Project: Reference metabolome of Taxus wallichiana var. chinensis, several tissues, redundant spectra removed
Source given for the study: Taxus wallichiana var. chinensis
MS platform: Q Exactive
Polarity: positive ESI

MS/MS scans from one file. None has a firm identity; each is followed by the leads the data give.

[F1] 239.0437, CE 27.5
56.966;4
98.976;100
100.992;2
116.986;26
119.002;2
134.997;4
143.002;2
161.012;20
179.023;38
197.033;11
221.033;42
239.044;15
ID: Neutral losses: H2O to 221.033, C2H2O to 197.033, C2H4O2 to 179.023. Formula: undetermined. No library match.

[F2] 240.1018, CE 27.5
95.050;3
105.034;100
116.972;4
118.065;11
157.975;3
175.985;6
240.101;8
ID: Ion C15H14NO2+, likely [M+H]+ of C15H13NO2; structure open.
Peaks:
105.034: C7H5O+ loss of C8H9NO
118.065: C8H8N+ loss of C7H6O2
240.101: C15H14NO2+ (precursor)

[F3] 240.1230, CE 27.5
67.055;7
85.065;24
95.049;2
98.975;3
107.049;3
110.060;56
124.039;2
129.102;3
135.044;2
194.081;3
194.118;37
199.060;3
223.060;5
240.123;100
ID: Ion C12H18NO4+, likely [M+H]+ of C12H17NO4; structure open.
Peaks:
67.055: C5H7+ loss of C7H11NO4
85.065: C5H9O+ loss of C7H9NO3
95.049: C6H7O+ loss of C6H11NO3
107.049: C7H7O+ loss of C5H11NO3
110.060: C6H8NO+ loss of C6H10O3
124.039: C6H6NO2+ loss of C6H12O2
135.044: C8H7O2+ loss of C4H11NO2
194.081: C10H12NO3+ loss of C2H6O
194.118: C11H16NO2+ loss of CH2O2
240.123: C12H18NO4+ (precursor)

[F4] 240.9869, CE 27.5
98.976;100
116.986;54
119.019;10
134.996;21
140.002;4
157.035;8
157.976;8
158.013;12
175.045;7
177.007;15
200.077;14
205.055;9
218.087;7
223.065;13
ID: Reads as inorganic or metal-containing ion.

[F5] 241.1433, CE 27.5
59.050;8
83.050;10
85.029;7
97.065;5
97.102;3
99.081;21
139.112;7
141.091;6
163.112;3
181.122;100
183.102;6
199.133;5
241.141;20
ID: Ion C13H21O4+, likely [M+H]+ of C13H20O4; structure open.
Candidates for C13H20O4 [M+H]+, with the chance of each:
tridecane-2,4,10,12-tetrone, CC(=O)CC(=O)CCCCCC(=O)CC(C)=O 31%
CC(=O)CC(=O)CC(C)(C)CC(=O)CC(C)=O (in silico) 3%
other 66%
Peaks:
59.050: C3H7O+ loss of C10H14O3
83.050: C5H7O+ loss of C8H14O3
85.029: C4H5O2+ loss of C9H16O2
97.065: C6H9O+ loss of C7H12O3
99.081: C6H11O+ loss of C7H10O3
139.112: C9H15O+ loss of C4H6O3
141.091: C8H13O2+ loss of C5H8O2
181.122: C11H17O2+ loss of C2H4O2
183.102: C10H15O3+ loss of C3H6O
199.133: C11H19O3+ loss of C2H2O
241.141: C13H21O4+ (precursor)

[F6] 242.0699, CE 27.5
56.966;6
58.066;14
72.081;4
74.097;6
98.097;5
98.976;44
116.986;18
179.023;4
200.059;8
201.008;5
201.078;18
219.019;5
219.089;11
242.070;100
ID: Neutral losses: C2H2O to 200.059. Low-mass fragments fit 98.097 C6H12N+. Formula: undetermined. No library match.

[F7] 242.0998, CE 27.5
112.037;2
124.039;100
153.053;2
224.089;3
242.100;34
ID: Likely pantothenic acid, CC(C)(CO)C(O)C(=O)NCCC(=O)O (C9H17NO5, [M+Na]+).
Candidates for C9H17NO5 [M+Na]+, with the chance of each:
pantothenic acid, CC(C)(CO)C(O)C(=O)NCCC(=O)O 72%
other 28%
Peaks:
124.039: C6H6NO2+ loss of C3H11NaO3
242.100: C9H17NNaO5+ (precursor)

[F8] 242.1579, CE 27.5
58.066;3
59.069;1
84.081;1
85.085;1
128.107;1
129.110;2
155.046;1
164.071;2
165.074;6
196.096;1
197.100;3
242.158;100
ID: Neutral losses: C2H7N to 197.100. Low-mass fragments fit 128.107 C7H14NO+, 84.081 C5H10N+. Often a marker: 84.081 (lysine or pipecolate immonium); isomers are possible. Formula: undetermined. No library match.

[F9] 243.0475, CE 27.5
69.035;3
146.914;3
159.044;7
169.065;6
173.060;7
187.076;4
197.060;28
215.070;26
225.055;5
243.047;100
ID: Ion formula probably C14H11O2S+.
Peaks:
159.044: C10H7O2+ loss of C4H4S
169.065: C12H9O+ loss of C2H2OS
173.060: C11H9O2+ loss of C3H2S
197.060: C13H9O2+ loss of CH2S
243.047: C14H11O2S+ (precursor)

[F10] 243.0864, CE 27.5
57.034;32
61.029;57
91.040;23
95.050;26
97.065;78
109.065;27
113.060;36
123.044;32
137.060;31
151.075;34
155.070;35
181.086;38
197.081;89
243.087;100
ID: Ion C11H15O6+, likely [M+H]+ of C11H14O6; structure open.
Candidates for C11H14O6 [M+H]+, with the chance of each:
Butalactin, CC1OC1C=CC(=O)C1(O)C(=O)OCC1CO 15%
CC(=O)C12OC(C3OOC1O3)C(C)C(=O)C2C 11%
other 74%
Peaks:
57.034: C3H5O+ loss of C8H10O5
61.029: C2H5O2+ loss of C9H10O4
91.040: C3H7O3+ loss of C8H8O3
95.050: C6H7O+ loss of C5H8O5
97.065: C6H9O+ loss of C5H6O5
109.065: C7H9O+ loss of C4H6O5
113.060: C6H9O2+ loss of C5H6O4
123.044: C7H7O2+ loss of C4H8O4
137.060: C8H9O2+ loss of C3H6O4
151.075: C9H11O2+ loss of C2H4O4
155.070: C8H11O3+ loss of C3H4O3
181.086: C10H13O3+ loss of CH2O3
197.081: C10H13O4+ loss of CH2O2
243.087: C11H15O6+ (precursor)

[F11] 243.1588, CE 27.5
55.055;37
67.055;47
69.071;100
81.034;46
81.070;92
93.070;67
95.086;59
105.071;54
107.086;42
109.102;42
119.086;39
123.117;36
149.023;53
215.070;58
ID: Ion C13H23O4+, likely [M+H]+ of C13H22O4; structure open.
Peaks:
55.055: C4H7+ loss of C9H16O4
67.055: C5H7+ loss of C8H16O4
69.071: C5H9+ loss of C8H14O4
81.034: C5H5O+ loss of C8H18O3
81.070: C6H9+ loss of C7H14O4
93.070: C7H9+ loss of C6H14O4
95.086: C7H11+ loss of C6H12O4
105.071: C8H9+ loss of C5H14O4
107.086: C8H11+ loss of C5H12O4
109.102: C8H13+ loss of C5H10O4
119.086: C9H11+ loss of C4H12O4
123.117: C9H15+ loss of C4H8O4

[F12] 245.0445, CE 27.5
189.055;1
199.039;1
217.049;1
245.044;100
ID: Ion C13H9O5+, likely [M+H]+ of C13H8O5; structure open.
Peaks:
189.055: C11H9O3+ loss of C2O2
199.039: C12H7O3+ loss of CH2O2
217.049: C12H9O4+ loss of CO
245.044: C13H9O5+ (precursor)

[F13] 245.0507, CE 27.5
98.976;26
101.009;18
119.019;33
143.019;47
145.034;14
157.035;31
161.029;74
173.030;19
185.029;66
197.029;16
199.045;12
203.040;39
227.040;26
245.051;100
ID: Neutral losses: H2O to 227.040, C2H2O to 203.040, CH2O2 to 199.045, C2H4O2 to 185.029. Formula: undetermined. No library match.

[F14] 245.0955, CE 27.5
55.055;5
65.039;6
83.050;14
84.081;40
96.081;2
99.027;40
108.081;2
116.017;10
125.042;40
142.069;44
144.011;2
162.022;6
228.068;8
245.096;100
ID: Ion C10H17N2O3S+, likely [M+H]+ of C10H16N2O3S; structure open. Class: Carboxylic acids and derivatives.
Peaks:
55.055: C4H7+ loss of C6H10N2O3S
65.039: C5H5+ loss of C5H12N2O3S
83.050: C5H7O+ loss of C5H10N2O2S
84.081: C5H10N+ loss of C5H7NO3S
96.081: C6H10N+ loss of C4H7NO3S
99.027: C5H7S+ loss of C5H10N2O3
108.081: C7H10N+ loss of C3H7NO3S
116.017: C4H6NOS+ loss of C6H11NO2
125.042: C7H9S+ loss of C3H8N2O3
142.069: C7H12NS+ loss of C3H5NO3
144.011: C5H6NO2S+ loss of C5H11NO
162.022: C5H8NO3S+ loss of C5H9N
228.068: C10H14NO3S+ loss of NH3
245.096: C10H17N2O3S+ (precursor)

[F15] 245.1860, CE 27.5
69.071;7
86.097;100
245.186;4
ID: Tentatively H-Leu-Ile-OH, CCC(C)C(NC(=O)C(N)CC(C)C)C(=O)O or a related isomer (C12H24N2O3, [M+H]+). Class: Carboxylic acids and derivatives.
Candidates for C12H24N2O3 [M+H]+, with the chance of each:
Isoleucylisoleucine, CCC(C)C(N)C(=O)NC(C(=O)O)C(C)CC 6%
Leucylleucine, CC(C)CC(N)C(=O)NC(CC(C)C)C(=O)O 5%
H-Leu-Ile-OH, CCC(C)C(NC(=O)C(N)CC(C)C)C(=O)O 5%
H-Ile-Leu-OH, CCC(C)C(N)C(=O)NC(CC(C)C)C(=O)O 4%
other 80%
Peaks:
69.071: C5H9+ loss of C7H16N2O3
86.097: C5H12N+ loss of C7H13NO3
245.186: C12H25N2O3+ (precursor)

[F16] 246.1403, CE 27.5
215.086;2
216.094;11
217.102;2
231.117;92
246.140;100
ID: Reads as metal adduct ion.

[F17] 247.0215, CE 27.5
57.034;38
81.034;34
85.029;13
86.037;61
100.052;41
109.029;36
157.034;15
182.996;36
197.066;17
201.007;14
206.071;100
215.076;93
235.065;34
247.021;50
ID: Low-mass fragments fit 85.029 C4H5O2+. Formula: undetermined. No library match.

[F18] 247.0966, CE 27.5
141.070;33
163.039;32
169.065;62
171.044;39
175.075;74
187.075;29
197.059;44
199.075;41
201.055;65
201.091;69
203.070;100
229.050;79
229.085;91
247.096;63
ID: Ion C14H15O4+, likely [M+H]+ of C14H14O4; structure open.
Peaks:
141.070: C11H9+ loss of C3H6O4
163.039: C9H7O3+ loss of C5H8O
169.065: C12H9O+ loss of C2H6O3
171.044: C11H7O2+ loss of C3H8O2
175.075: C11H11O2+ loss of C3H4O2
187.075: C12H11O2+ loss of C2H4O2
197.059: C13H9O2+ loss of CH6O2
199.075: C13H11O2+ loss of CH4O2
201.055: C12H9O3+ loss of C2H6O
201.091: C13H13O2+ loss of CH2O2
203.070: C12H11O3+ loss of C2H4O
229.085: C14H13O3+ loss of H2O
247.096: C14H15O4+ (precursor)

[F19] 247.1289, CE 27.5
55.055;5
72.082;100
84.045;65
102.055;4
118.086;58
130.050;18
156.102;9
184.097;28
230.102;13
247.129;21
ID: Likely gamma-glutamylvaline, CC(C)C(NC(=O)CCC(N)C(=O)O)C(=O)O (C10H18N2O5, [M+H]+). Class: Carboxylic acids and derivatives.
Candidates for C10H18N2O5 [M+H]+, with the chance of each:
gamma-glutamylvaline, CC(C)C(NC(=O)CCC(N)C(=O)O)C(=O)O 71%
2-amino-5-[[(1S)-1-carboxybutyl]amino]-5-oxopentanoic acid, CCCC(NC(=O)CCC(N)C(=O)O)C(=O)O 4%
other 25%
Peaks:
55.055: C4H7+ loss of C6H12N2O5
72.082: C4H10N+ valine immonium
84.045: C4H6NO+ loss of C6H13NO4
118.086: C5H12NO2+ (*NC(C(=O)O)C(C)C)
130.050: C5H8NO3+ (*C(=O)CCC(N)C(=O)O)
156.102: C8H14NO2+ loss of C2H5NO3
184.097: C9H14NO3+ loss of CH5NO2
230.102: C10H16NO5+ loss of NH3
247.129: C10H19N2O5+ (precursor)

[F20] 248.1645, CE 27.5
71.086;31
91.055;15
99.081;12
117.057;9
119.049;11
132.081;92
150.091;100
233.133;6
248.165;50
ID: Ion C15H22NO2+, likely [M+H]+ of C15H21NO2; structure open.
Peaks:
71.086: C5H11+ loss of C10H11NO2
91.055: C7H7+ loss of C8H15NO2
99.081: C6H11O+ loss of C9H11NO
119.049: C8H7O+ loss of C7H15NO
132.081: C9H10N+ loss of C6H12O2
150.091: C9H12NO+ loss of C6H10O
248.165: C15H22NO2+ (precursor)

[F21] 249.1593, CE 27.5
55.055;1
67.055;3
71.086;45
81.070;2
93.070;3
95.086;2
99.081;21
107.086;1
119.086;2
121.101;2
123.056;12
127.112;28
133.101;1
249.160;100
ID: Low-mass fragments fit 127.112 C8H15O+, 123.056 C6H7N2O+, 99.081 C6H11O+, 93.070 C7H9+. Formula: undetermined. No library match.

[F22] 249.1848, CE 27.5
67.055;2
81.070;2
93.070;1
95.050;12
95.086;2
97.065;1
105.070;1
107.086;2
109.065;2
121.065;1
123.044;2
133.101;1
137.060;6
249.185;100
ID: Ion C16H25O2+, likely [M+H]+ of C16H24O2; structure open.
Peaks:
67.055: C5H7+ loss of C11H18O2
81.070: C6H9+ loss of C10H16O2
93.070: C7H9+ loss of C9H16O2
95.050: C6H7O+ loss of C10H18O
95.086: C7H11+ loss of C9H14O2
97.065: C6H9O+ loss of C10H16O
105.070: C8H9+ loss of C8H16O2
107.086: C8H11+ loss of C8H14O2
109.065: C7H9O+ loss of C9H16O
121.065: C8H9O+ loss of C8H16O
123.044: C7H7O2+ loss of C9H18
133.101: C10H13+ loss of C6H12O2
137.060: C8H9O2+ loss of C8H16
249.185: C16H25O2+ (precursor)

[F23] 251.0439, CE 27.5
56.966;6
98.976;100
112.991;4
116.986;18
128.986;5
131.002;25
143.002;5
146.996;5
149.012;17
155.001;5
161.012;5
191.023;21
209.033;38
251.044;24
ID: Neutral losses: C2H2O to 209.033, C2H4O2 to 191.023. Formula: undetermined. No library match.

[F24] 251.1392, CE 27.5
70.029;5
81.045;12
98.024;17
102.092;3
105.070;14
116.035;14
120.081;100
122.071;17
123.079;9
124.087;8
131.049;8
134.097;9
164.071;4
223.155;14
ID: Ion C13H19N2O3+, likely [M+H]+ of C13H18N2O3; structure open.
Peaks:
70.029: C3H4NO+ loss of C10H15NO2
81.045: C4H5N2+ loss of C9H14O3
98.024: C4H4NO2+ loss of C9H15NO
105.070: C8H9+ loss of C5H10N2O3
116.035: C4H6NO3+ loss of C9H13N
120.081: C8H10N+ loss of C5H9NO3
131.049: C9H7O+ loss of C4H12N2O2
134.097: C9H12N+ loss of C4H7NO3
164.071: C9H10NO2+ loss of C4H9NO

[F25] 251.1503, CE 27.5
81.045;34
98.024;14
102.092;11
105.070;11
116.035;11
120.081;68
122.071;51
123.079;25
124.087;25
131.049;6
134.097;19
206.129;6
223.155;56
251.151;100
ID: Ion C12H19N4O2+, likely [M+H]+ of C12H18N4O2; structure open. Class: Diazines.
Candidates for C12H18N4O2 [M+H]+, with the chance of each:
CC(=CCCO)N(C=O)Cc1cnc(C)nc1N 19%
CCC(=O)C(C)N(C=O)Cc1cnc(C)nc1N (in silico) 9%
other 72%
Peaks:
81.045: C4H5N2+ loss of C8H14N2O2
98.024: C4H4NO2+ loss of C8H15N3
102.092: C5H12NO+ loss of C7H7N3O
105.070: C8H9+ loss of C4H10N4O2
120.081: C8H10N+ loss of C4H9N3O2
122.071: C6H8N3+ loss of C6H11NO2
123.079: C6H9N3+•
124.087: C6H10N3+ loss of C6H9NO2
131.049: C9H7O+ loss of C3H12N4O
134.097: C9H12N+ loss of C3H7N3O2
206.129: C11H16N3O+ loss of CH3NO
223.155: C11H19N4O+ loss of CO
251.151: C12H19N4O2+ (precursor)

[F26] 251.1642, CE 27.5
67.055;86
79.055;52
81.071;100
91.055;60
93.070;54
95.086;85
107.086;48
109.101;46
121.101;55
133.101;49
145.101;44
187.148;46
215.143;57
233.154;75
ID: Ion formula probably C15H23O3+. The call may need more than this one scan.
Peaks:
67.055: C5H7+ loss of C10H16O3
79.055: C6H7+ loss of C9H16O3
81.071: C6H9+ loss of C9H14O3
91.055: C7H7+ loss of C8H16O3
93.070: C7H9+ loss of C8H14O3
95.086: C7H11+ loss of C8H12O3
107.086: C8H11+ loss of C7H12O3
109.101: C8H13+ loss of C7H10O3
121.101: C9H13+ loss of C6H10O3
133.101: C10H13+ loss of C5H10O3
145.101: C11H13+ loss of C4H10O3
187.148: C14H19+ loss of CH2O2 + H2O
215.143: C15H19O+ loss of 2 H2O
233.154: C15H21O2+ loss of H2O

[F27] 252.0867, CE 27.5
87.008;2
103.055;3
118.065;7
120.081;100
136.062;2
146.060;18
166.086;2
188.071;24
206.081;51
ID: Likely n-carboxyacetyl-d-phenylalanine, O=C(O)CC(=O)NC(Cc1ccccc1)C(=O)O (C12H13NO5, [M+H]+). Class: Carboxylic acids and derivatives.
Candidates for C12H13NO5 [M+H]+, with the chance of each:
n-carboxyacetyl-d-phenylalanine, O=C(O)CC(=O)NC(Cc1ccccc1)C(=O)O 75%
other 25%
Peaks:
118.065: C8H8N+ loss of C4H6O5
120.081: C8H10N+ phenylalanine immonium
146.060: C9H8NO+ loss of C3H6O4
188.071: C11H10NO2+ loss of CH2O2 + H2O
206.081: C11H12NO3+ loss of CH2O2

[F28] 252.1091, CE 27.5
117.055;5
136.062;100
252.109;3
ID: Tentatively Deoxyadenosine, Nc1ncnc2c1ncn2C1CC(O)C(CO)O1 (C10H13N5O3, [M+H]+).
Candidates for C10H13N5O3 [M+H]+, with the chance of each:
Deoxyadenosine, Nc1ncnc2c1ncn2C1CC(O)C(CO)O1 56%
5'-deoxyadenosine, CC1OC(n2cnc3c(N)ncnc32)C(O)C1O 5%
other 39%
Peaks:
117.055: C5H9O3+ loss of C5H5N5
136.062: C5H6N5+ loss of C5H8O3
252.109: C10H14N5O3+ (precursor)

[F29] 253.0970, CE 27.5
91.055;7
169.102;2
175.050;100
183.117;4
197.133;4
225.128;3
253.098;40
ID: Ion C15H13N2O2+, likely [M+H]+ of C15H12N2O2; structure open.
Candidates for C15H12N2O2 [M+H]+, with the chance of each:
4-benzyl-6-hydroxy-2H-phthalazin-1-one, O=c1[nH]nc(Cc2ccccc2)c2cc(O)ccc12 8%
3-benzylquinazoline-2,4(1h,3h)-dione, O=c1[nH]c2ccccc2c(=O)n1Cc1ccccc1 4%
2-benzyl-3H-benzimidazole-5-carboxylic acid, O=C(O)c1ccc2nc(Cc3ccccc3)[nH]c2c1 3%
other 85%
Peaks:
91.055: C7H7+ loss of C8H6N2O2
175.050: C9H7N2O2+ loss of C6H6
253.098: C15H13N2O2+ (precursor)
